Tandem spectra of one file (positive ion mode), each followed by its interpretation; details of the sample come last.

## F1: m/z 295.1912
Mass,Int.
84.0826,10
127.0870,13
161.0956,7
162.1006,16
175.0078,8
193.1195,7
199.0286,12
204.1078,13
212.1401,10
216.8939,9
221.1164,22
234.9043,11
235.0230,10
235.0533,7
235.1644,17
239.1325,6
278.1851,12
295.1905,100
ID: Unassigned. Observed at 17.7 min.

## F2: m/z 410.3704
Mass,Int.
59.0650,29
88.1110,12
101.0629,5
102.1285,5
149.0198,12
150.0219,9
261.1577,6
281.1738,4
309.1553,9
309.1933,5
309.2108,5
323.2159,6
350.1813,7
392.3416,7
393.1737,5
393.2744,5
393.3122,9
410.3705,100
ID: Low-mass fragments fit 102.1285 C6H16N+, 88.1110 C5H14N+. Observed at 2.4 min.

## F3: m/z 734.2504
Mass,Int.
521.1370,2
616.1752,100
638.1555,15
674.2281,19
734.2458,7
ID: Tentative formulas, best first: C31H44NO19+, score 0.43. Precursor loses C2H4O2 to 674.2281. Observed at 3.1 min.

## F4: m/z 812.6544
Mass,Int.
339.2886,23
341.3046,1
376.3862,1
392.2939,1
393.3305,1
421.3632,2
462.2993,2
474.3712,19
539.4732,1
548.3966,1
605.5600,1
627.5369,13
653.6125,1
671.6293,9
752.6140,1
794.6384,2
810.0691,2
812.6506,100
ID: A weak lead: PE O-42:3, C47H90NO7P, [M+H]+. (p = 0.54). Observed at 8.6 min.
Peak assignments: 339.2886: C21H39O3+; 341.3046: C21H41O3+; 462.2993: C23H45NO6P+; 474.3712: C26H53NO4P+; 671.6293: C45H83O3+; 794.6384: C47H89NO6P+; 812.6506: C47H91NO7P+ (precursor)

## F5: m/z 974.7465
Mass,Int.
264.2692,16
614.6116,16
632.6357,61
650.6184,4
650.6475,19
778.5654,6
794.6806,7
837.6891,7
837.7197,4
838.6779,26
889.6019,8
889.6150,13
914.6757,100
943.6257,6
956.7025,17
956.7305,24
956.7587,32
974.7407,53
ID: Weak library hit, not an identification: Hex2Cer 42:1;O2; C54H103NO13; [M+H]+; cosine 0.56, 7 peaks. Observed at 8.2 min.

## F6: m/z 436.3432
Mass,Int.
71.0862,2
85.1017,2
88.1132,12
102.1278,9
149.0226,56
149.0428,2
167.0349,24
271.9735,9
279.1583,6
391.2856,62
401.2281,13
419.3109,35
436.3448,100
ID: Precursor loses C2H7N to 391.2856. Low-mass fragments fit 102.1278 C6H16N+. Observed at 15.5 min.

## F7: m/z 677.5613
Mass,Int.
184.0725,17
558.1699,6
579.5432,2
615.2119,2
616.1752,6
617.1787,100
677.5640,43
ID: Best ion formula, uncertain: C37H78N2O6P+. Some main peaks are unassigned, so the spectrum may be mixed. Observed at 5.4 min.

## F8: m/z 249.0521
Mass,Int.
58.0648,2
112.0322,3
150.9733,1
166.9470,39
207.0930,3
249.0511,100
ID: Reads as inorganic or metal-containing ion. (p = 0.65). Observed at 0.4 min.

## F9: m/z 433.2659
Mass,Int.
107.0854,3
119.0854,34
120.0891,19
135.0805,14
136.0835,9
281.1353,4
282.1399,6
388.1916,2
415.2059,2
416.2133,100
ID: Low-mass fragments fit 135.0805 C9H11O+, 119.0854 C9H11+. Observed at 0.7 min.

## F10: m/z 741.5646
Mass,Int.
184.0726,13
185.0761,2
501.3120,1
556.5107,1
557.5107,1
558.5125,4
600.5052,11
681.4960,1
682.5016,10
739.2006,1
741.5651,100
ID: Best ion formula, uncertain: C42H79NO7P+. What was isolated is the M+1 isotope of that ion. (p = 0.53). Observed at 6.1 min.

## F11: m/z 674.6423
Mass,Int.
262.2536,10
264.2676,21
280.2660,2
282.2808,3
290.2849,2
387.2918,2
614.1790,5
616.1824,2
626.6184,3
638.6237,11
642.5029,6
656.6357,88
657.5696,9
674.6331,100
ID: Tentative formulas, best first: C44H84NO3+, score 0.76. Assuming C44H84NO3+: assigned ions: 656.6357 C44H82NO2+, 638.6237 C44H80NO+, 264.2676 C18H34N+, 262.2536 C18H32N+. Observed at 8.6 min.

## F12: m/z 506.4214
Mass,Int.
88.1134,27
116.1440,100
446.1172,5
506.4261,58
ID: Tentative formulas, best first: C31H56NO4+, score 0.32. Low-mass fragments fit 116.1440 C7H18N+. Observed at 13.5 min.

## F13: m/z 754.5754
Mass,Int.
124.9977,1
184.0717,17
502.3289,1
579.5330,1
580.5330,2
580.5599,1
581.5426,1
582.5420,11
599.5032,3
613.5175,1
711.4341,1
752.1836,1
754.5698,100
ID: Best ion formula, uncertain: C43H81NO7P+. (p = 0.62). Observed at 6.3 min.
Peak assignments: 184.0717: C9H12O4+•; 502.3289: C26H49NO6P+; 579.5330: C37H71O4+; 582.5420: C36H72NO4+; 599.5032: C39H67O4+; 613.5175: C40H69O4+; 754.5698: C43H81NO7P+ (precursor)

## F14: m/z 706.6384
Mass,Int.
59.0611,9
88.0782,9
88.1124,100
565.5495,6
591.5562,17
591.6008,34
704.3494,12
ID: Low-mass fragments fit 88.1124 C5H14N+, 59.0611 C2H7N2+. Observed at 7.7 min.

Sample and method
Sample origin: Homo sapiens
Study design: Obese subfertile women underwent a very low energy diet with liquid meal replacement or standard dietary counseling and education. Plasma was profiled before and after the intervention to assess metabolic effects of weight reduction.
This injection: material: plasma
Study: Metabolomics Workbench ST000708 - GNPS - Metabolic effects of weight reduction of very low energy diet vs dietary counseling
MassIVE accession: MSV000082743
